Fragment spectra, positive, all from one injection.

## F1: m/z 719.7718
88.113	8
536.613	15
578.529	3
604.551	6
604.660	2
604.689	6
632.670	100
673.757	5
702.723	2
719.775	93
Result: Low-mass fragments fit 88.113 C5H14N+. Ranked ion formulas (unconfirmed): C48H99N2O+ 0.27. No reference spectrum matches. It comes off at 10.3 min.

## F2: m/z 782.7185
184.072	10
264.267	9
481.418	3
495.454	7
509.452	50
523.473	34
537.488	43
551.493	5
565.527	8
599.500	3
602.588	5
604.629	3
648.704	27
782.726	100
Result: Ion formula probably C48H96NO6+. A better scan would help confirm this. (p = 0.85). It comes off at 10.2 min.
Annotated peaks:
  m/z 184.072 C9H12O4+•
  m/z 264.267 C18H34N+
  m/z 509.452 C32H61O4+
  m/z 523.473 C33H63O4+
  m/z 537.488 C34H65O4+
  m/z 648.704 C44H90NO+
  m/z 782.726 C48H96NO6+ (precursor)

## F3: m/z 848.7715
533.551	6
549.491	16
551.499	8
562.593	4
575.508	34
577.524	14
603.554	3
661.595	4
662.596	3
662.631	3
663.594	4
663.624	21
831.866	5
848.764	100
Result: Composition C53H102NO6+; not identified further. Likely class: Glycerolipids. A better scan would help confirm this. (p = 0.98). It comes off at 11.7 min.
Annotated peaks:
  m/z 562.593 C38H76NO+
  m/z 603.554 C36H75O6+
  m/z 663.594 C42H79O5+
  m/z 663.624 C43H83O4+
  m/z 848.764 C53H102NO6+ (precursor)

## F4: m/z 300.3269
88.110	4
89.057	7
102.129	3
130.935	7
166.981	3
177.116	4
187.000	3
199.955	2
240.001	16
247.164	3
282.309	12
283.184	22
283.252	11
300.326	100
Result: No formula scored well. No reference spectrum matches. It comes off at 10.5 min.

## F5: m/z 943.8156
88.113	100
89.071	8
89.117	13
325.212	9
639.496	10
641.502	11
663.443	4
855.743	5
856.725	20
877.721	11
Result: Low-mass fragments fit 89.071 C3H9N2O+, 88.113 C5H14N+. No formula scored well. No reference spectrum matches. It comes off at 10.2 min.

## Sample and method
Sample origin: Mus musculus
Study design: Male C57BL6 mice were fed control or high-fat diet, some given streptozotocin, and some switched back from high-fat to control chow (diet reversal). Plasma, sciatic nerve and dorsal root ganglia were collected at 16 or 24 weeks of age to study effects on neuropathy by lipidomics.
Material: dorsal root ganglia
Time: 16 weeks of age
Treatment: high-fat diet
Strain: C57BL/6
Project: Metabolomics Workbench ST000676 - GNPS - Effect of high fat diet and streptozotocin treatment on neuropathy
